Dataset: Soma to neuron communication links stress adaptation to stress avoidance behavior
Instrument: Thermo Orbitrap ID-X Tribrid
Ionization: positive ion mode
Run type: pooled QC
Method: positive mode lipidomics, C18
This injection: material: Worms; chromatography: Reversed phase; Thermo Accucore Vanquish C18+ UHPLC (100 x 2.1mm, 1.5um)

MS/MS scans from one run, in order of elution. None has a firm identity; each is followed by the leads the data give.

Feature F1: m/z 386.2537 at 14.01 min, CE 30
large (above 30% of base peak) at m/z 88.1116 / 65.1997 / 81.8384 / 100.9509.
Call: Best ion formula, uncertain: C20H36NO6+. A better scan would help confirm this. Some main peaks are unassigned, so the spectrum may be mixed. The spectrum may be mixed.

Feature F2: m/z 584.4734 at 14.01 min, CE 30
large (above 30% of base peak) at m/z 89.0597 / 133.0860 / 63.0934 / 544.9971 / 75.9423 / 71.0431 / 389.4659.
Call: Best ion formula, uncertain: C30H66NO9+. (p = 0.69).
Peak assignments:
  m/z 133.0860 C6H13O3+
  m/z 89.0597 C4H9O2+
Possible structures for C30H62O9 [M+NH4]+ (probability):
  CCCCCCCCCCCCCCOCCOCCOCCOCCOCCOCCOCCOCCO 42%
  other 58%

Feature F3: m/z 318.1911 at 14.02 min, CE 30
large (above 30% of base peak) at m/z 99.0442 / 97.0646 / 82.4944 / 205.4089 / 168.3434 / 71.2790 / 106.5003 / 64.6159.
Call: Best ion formula, uncertain: C15H28NO6+. Some main peaks are unassigned, so the spectrum may be mixed.

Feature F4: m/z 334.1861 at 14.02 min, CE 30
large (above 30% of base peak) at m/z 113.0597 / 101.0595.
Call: Best ion formula, uncertain: C15H28NO7+. A better scan would help confirm this. (p = 0.89).
Peak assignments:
  m/z 113.0597 C6H9O2+
  m/z 101.0595 C5H9O2+

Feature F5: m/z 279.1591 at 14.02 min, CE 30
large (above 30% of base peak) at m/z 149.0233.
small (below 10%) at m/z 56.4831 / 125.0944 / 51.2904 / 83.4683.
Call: Composition C16H23O4+; not identified further. A better scan would help confirm this. (p = 0.98).
Peak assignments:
  m/z 149.0233 C8H5O3+
Possible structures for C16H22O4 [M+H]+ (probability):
  Dibutyl phthalate, CCCCOC(=O)c1ccccc1C(=O)OCCCC 23%
  Diisobutyl phthalate, CC(C)COC(=O)c1ccccc1C(=O)OCC(C)C 4%
  Octyl hydrogen phthalate, CCCCCCCCOC(=O)c1ccccc1C(=O)O 3%
  other 70%

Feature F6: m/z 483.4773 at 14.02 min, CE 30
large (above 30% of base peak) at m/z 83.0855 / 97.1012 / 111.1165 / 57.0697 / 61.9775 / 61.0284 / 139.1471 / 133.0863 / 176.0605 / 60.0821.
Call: Best ion formula, uncertain: C31H63O3+. A better scan would help confirm this. (p = 0.84).
Peak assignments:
  m/z 139.1471 C10H19+
  m/z 111.1165 C8H15+
  m/z 97.1012 C7H13+
  m/z 83.0855 C6H11+
  m/z 61.0284 C2H5O2+
  m/z 57.0697 C4H9+

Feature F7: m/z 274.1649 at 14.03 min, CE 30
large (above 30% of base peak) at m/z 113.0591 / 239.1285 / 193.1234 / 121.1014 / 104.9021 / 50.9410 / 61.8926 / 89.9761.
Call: Best ion formula, uncertain: C13H24NO5+.

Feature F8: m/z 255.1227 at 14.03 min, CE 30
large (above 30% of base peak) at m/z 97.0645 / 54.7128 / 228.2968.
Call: Best ion formula, uncertain: C13H19O5+. A better scan would help confirm this. Some main peaks are unassigned, so the spectrum may be mixed. The spectrum may be mixed.

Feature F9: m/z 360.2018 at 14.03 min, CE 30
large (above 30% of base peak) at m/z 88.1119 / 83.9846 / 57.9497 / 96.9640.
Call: Best ion formula, uncertain: C17H30NO7+. Another ion of the same compound would help confirm this. (p = 0.65) The spectrum may be mixed.
Peak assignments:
  m/z 88.1119 C5H14N+
  m/z 83.9846 C3O3+•

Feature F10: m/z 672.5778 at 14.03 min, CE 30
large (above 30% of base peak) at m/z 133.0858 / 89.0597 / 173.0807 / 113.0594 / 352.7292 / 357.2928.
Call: Ion C39H78NO7+, likely [M+NH4]+ of C39H74O7; structure open. A better scan would help confirm this. (p = 0.71).
Peak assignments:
  m/z 173.0807 C8H13O4+
  m/z 113.0594 C6H9O2+

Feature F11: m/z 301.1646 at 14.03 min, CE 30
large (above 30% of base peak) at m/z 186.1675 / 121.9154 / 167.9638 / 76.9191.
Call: Best ion formula, uncertain: C15H25O6+. Another ion of the same compound would help confirm this. Some main peaks are unassigned, so the spectrum may be mixed.

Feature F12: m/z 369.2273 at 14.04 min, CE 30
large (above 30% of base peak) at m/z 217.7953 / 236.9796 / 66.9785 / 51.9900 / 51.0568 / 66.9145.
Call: Best ion formula, uncertain: C20H33O6+. Another ion of the same compound would help confirm this. Some main peaks are unassigned, so the spectrum may be mixed.

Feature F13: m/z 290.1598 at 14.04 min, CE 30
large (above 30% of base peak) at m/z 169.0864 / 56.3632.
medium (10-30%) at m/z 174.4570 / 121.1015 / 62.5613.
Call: Best ion formula, uncertain: C13H24NO6+. A better scan would help confirm this. (p = 0.89).
Peak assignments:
  m/z 169.0864 C9H13O3+
  m/z 121.1015 C9H13+

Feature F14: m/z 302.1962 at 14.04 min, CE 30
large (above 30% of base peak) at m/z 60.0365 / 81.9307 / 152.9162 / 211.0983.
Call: Best ion formula, uncertain: C15H28NO5+. A better scan would help confirm this. Some main peaks are unassigned, so the spectrum may be mixed.

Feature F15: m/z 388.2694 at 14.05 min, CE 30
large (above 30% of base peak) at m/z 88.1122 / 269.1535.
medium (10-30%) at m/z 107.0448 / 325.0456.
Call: Best ion formula, uncertain: C20H38NO6+. A better scan would help confirm this. (p = 0.88) The spectrum may be mixed.
Peak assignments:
  m/z 88.1122 C5H14N+

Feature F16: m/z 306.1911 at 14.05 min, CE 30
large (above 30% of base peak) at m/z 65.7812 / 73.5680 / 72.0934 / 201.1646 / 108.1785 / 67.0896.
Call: Best ion formula, uncertain: C14H28NO6+. A better scan would help confirm this. Some main peaks are unassigned, so the spectrum may be mixed.

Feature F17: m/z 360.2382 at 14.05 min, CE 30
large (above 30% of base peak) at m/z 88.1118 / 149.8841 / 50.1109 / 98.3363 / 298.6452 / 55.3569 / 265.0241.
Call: Best ion formula, uncertain: C18H34NO6+. A better scan would help confirm this. Some main peaks are unassigned, so the spectrum may be mixed.

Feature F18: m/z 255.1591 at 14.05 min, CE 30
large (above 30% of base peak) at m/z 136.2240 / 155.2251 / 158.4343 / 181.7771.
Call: Best ion formula, uncertain: C14H23O4+. A better scan would help confirm this. Some main peaks are unassigned, so the spectrum may be mixed. The spectrum may be mixed.

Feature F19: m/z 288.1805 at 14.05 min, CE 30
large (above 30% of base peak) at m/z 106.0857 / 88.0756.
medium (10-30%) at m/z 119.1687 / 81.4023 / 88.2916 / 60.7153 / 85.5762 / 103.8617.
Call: Composition C14H26NO5+; not identified further. (p = 0.93) The spectrum may be mixed.
Peak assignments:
  m/z 106.0857 C4H12NO2+
  m/z 88.0756 C4H10NO+
